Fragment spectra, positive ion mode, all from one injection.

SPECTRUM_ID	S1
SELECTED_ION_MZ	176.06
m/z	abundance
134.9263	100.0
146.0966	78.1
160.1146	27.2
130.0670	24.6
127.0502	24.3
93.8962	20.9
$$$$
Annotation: Likely inorganic or metal-containing ion. This scan alone may not settle the call. tR 17.2 min.

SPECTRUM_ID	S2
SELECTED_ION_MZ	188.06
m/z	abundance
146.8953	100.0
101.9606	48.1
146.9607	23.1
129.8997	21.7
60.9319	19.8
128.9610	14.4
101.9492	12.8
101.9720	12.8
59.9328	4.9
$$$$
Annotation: Likely inorganic or metal-containing ion. This scan alone may not settle the call. tR 17.2 min.

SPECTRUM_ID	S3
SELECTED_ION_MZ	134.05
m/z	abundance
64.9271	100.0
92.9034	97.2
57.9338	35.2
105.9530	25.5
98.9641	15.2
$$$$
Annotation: Likely inorganic or metal-containing ion. tR 17.2 min.

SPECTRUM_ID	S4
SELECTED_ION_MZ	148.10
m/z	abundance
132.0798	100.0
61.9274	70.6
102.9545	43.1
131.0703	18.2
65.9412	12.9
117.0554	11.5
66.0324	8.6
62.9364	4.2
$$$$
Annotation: Likely inorganic or metal-containing ion. This scan alone may not settle the call. tR 17.2 min.

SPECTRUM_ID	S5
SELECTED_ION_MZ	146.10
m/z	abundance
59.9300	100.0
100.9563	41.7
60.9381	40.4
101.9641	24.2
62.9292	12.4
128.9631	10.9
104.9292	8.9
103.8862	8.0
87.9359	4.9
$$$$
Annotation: Likely inorganic or metal-containing ion. tR 17.2 min.

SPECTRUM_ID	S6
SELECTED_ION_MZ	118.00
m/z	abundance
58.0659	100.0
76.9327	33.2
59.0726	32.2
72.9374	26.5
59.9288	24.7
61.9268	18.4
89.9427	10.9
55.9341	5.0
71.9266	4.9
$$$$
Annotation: Likely inorganic or metal-containing ion. This scan alone may not settle the call. tR 17.2 min.

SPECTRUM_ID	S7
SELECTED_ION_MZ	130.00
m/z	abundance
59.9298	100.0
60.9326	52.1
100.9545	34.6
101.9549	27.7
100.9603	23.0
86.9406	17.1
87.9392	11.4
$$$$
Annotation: Likely inorganic or metal-containing ion. tR 17.2 min.

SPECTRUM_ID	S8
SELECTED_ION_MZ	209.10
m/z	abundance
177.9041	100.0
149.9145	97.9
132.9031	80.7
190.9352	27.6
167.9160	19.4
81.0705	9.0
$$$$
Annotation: Likely inorganic or metal-containing ion. This scan alone may not settle the call. tR 17.2 min.

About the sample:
MS platform: ABI Sciex 5600 TripleTOF
Preparation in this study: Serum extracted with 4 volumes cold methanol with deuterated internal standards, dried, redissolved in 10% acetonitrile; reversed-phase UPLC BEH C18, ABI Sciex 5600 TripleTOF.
Run type: standard
This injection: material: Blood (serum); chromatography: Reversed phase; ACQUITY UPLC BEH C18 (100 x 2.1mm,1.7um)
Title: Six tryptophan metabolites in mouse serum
